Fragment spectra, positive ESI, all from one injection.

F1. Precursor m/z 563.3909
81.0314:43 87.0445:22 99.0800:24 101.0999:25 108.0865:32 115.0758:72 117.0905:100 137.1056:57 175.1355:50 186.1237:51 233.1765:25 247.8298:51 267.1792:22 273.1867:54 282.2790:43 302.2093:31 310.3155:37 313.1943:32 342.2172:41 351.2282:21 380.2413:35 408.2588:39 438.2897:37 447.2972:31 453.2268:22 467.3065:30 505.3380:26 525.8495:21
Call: Low-mass fragments fit 115.0758 C6H11O2+, 87.0445 C4H7O2+. RT 519 s.

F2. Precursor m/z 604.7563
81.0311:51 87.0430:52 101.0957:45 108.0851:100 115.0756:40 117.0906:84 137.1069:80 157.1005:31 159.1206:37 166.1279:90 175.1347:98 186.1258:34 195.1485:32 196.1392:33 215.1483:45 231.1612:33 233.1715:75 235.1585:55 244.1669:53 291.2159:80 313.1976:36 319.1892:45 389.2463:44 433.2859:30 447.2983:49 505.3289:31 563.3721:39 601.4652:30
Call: Low-mass fragments fit 157.1005 C12H13+, 137.1069 C8H13N2+, 117.0906 C6H13O2+, 115.0756 C6H11O2+. RT 520 s.

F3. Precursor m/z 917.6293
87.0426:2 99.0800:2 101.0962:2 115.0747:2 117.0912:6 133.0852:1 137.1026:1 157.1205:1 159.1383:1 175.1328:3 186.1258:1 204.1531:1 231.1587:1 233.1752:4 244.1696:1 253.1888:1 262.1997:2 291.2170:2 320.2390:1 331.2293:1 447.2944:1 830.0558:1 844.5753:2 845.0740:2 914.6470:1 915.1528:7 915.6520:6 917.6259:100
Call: Low-mass fragments fit 159.1383 C9H19O2+, 117.0912 C6H13O2+, 101.0962 C6H13O+. RT 520 s.

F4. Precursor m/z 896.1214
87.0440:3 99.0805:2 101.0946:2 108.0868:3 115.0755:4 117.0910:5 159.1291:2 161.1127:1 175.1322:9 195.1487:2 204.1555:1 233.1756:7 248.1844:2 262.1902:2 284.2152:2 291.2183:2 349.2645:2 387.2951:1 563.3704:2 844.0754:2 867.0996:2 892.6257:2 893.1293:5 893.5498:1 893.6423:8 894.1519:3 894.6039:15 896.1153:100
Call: Low-mass fragments fit 117.0910 C6H13O2+, 115.0755 C6H11O2+, 99.0805 C6H11O+, 87.0440 C4H7O2+. RT 520 s.

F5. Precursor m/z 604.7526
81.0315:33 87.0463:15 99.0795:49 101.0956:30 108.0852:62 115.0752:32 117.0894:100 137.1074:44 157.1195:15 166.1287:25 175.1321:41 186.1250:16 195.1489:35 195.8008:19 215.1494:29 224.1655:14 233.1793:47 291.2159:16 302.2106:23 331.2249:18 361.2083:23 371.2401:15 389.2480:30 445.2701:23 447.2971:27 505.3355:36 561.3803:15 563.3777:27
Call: Low-mass fragments fit 137.1074 C8H13N2+, 115.0752 C6H11O2+. RT 521 s.

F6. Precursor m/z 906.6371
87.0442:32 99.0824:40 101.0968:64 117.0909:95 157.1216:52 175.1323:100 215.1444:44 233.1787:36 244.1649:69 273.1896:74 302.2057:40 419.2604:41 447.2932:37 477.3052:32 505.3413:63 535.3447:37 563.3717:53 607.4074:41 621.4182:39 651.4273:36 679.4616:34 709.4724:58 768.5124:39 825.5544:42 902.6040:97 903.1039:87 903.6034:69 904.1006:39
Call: Low-mass fragments fit 117.0909 C6H13O2+, 87.0442 C4H7O2+. RT 522 s.

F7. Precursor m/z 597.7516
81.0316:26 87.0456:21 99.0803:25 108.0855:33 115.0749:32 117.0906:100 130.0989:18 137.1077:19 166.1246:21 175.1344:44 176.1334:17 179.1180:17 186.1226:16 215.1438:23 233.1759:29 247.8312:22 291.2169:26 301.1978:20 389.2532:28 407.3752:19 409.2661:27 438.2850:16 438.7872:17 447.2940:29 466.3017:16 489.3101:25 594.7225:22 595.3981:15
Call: Low-mass fragments fit 137.1077 C8H13N2+, 99.0803 C6H11O+. RT 522 s.

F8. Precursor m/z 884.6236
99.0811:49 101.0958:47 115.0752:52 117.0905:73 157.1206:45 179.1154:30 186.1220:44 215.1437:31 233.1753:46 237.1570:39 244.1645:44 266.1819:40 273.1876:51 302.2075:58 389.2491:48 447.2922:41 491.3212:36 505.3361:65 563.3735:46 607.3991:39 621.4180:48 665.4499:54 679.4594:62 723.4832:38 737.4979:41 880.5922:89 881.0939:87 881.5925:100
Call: Low-mass fragments fit 115.0752 C6H11O2+, 101.0958 C6H13O+. RT 523 s.
